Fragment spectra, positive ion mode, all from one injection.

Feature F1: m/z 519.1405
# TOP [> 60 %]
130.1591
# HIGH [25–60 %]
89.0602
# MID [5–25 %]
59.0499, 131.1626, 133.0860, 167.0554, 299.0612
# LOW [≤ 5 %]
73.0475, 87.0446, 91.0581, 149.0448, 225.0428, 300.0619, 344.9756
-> Likely siloxane background ion. This scan alone may not settle the call. (p = 0.93). Retention time: 64.1 min.

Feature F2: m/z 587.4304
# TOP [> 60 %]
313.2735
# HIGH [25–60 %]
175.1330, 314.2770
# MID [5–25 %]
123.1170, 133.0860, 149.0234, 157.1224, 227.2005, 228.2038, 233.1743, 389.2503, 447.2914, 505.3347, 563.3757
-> Low-mass fragments fit 123.1170 C9H15+. No confident formula. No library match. Retention time: 63.9 min.

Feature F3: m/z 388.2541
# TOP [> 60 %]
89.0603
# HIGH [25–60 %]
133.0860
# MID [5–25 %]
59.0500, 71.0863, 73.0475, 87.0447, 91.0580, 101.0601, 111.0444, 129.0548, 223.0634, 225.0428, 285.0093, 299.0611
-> Low-mass fragments fit 111.0444 C6H7O2+, 101.0601 C5H9O2+, 89.0603 C4H9O2+, 87.0447 C4H7O2+, 71.0863 C5H11+, 59.0500 C3H7O+. Commonly read as 89.0603 (polyethylene glycol unit), though other structures fit. No confident formula. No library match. Retention time: 63.9 min.

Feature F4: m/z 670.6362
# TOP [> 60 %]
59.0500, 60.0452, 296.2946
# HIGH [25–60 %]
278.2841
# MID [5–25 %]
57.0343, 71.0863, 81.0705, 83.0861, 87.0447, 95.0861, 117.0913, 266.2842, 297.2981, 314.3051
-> Low-mass fragments fit 117.0913 C6H13O2+, 95.0861 C7H11+, 87.0447 C4H7O2+, 83.0861 C6H11+, 81.0705 C6H9+, 71.0863 C5H11+, 60.0452 C2H6NO+, 59.0500 C3H7O+, 57.0343 C3H5O+. No confident formula. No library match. Retention time: 64.0 min.

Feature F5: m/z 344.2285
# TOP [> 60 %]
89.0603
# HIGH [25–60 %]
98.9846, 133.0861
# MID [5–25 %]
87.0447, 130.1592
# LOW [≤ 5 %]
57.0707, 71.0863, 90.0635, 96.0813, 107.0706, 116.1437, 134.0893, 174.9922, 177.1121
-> Low-mass fragments fit 130.1592 C8H20N+, 89.0603 C4H9O2+, 87.0447 C4H7O2+. Commonly read as 89.0603 (polyethylene glycol unit), though other structures fit. No confident formula. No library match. Retention time: 64.0 min.

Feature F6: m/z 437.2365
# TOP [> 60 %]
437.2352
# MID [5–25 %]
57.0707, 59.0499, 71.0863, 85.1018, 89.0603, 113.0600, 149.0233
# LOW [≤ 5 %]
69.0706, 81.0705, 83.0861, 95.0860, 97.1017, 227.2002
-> Low-mass fragments fit 113.0600 C6H9O2+, 97.1017 C7H13+, 95.0860 C7H11+, 89.0603 C4H9O2+, 85.1018 C6H13+, 83.0861 C6H11+, 81.0705 C6H9+, 71.0863 C5H11+, 69.0706 C5H9+, 59.0499 C3H7O+, 57.0707 C4H9+. Commonly read as 89.0603 (polyethylene glycol unit), though other structures fit. No confident formula. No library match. Retention time: 64.1 min.

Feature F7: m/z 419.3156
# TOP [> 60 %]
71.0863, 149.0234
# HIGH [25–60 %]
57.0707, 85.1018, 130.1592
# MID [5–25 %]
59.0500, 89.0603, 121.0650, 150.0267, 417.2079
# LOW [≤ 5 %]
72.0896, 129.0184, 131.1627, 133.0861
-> Low-mass fragments fit 130.1592 C8H20N+, 121.0650 C8H9O+, 89.0603 C4H9O2+, 85.1018 C6H13+, 71.0863 C5H11+, 59.0500 C3H7O+, 57.0707 C4H9+. Commonly read as 89.0603 (polyethylene glycol unit), though other structures fit. No confident formula. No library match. Retention time: 64.0 min.

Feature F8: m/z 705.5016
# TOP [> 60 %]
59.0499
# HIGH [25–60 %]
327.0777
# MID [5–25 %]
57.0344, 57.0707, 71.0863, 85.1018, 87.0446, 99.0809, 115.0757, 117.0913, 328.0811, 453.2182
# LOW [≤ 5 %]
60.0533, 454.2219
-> Low-mass fragments fit 117.0913 C6H13O2+, 115.0757 C6H11O2+, 99.0809 C6H11O+, 87.0446 C4H7O2+, 85.1018 C6H13+, 71.0863 C5H11+, 59.0499 C3H7O+, 57.0707 C4H9+, 57.0344 C3H5O+. No confident formula. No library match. Retention time: 64.1 min.

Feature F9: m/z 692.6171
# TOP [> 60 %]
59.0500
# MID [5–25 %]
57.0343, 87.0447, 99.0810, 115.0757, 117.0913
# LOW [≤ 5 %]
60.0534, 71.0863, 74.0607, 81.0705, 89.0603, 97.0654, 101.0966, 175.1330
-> Low-mass fragments fit 117.0913 C6H13O2+, 115.0757 C6H11O2+, 99.0810 C6H11O+, 87.0447 C4H7O2+, 59.0500 C3H7O+, 57.0343 C3H5O+. No confident formula. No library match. Retention time: 64.1 min.

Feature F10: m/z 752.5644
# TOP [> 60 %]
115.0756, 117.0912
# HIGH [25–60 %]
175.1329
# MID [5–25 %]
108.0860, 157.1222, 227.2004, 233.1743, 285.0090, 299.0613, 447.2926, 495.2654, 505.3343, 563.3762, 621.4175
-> Likely siloxane background ion. This scan alone may not settle the call. (p = 0.90). Retention time: 64.1 min.

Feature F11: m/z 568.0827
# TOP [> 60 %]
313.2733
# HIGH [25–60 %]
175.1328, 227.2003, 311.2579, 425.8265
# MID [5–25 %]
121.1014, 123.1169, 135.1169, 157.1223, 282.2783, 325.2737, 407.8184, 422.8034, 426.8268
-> Low-mass fragments fit 135.1169 C10H15+, 123.1169 C9H15+, 121.1014 C9H13+. No confident formula. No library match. Retention time: 63.8 min.

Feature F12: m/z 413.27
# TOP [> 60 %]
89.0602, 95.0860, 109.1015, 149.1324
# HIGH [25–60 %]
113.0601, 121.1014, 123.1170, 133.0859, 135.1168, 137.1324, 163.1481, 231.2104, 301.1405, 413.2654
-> Low-mass fragments fit 137.1324 C10H17+, 135.1168 C10H15+, 123.1170 C9H15+, 121.1014 C9H13+, 113.0601 C6H9O2+, 109.1015 C8H13+, 95.0860 C7H11+, 89.0602 C4H9O2+. Commonly read as 89.0602 (polyethylene glycol unit), though other structures fit. No confident formula. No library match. Retention time: 63.8 min.

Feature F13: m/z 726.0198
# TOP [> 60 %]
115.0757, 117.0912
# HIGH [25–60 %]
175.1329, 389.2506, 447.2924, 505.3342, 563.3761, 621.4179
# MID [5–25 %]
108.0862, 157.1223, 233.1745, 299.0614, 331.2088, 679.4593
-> Low-mass fragments fit 117.0912 C6H13O2+, 115.0757 C6H11O2+. No confident formula. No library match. Retention time: 63.8 min.

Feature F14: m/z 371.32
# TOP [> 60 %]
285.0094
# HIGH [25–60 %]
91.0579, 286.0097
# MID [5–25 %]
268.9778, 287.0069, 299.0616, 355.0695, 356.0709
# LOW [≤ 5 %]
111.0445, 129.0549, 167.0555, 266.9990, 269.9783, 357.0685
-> Likely siloxane background ion. This scan alone may not settle the call. (p = 0.93). Retention time: 63.9 min.

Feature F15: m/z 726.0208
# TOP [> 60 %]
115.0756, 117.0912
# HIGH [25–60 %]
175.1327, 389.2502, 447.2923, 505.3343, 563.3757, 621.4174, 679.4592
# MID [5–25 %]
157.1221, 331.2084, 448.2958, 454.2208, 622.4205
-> Low-mass fragments fit 115.0756 C6H11O2+. No confident formula. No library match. Retention time: 64.0 min.

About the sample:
Organism: Theonella swinhoei
Instrument: Q Exactive
Study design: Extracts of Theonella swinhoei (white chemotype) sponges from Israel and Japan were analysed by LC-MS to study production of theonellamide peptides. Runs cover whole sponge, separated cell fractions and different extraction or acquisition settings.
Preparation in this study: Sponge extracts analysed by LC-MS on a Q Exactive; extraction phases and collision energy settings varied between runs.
Dataset: Theonella swinhoei (white chemotype)
Accession: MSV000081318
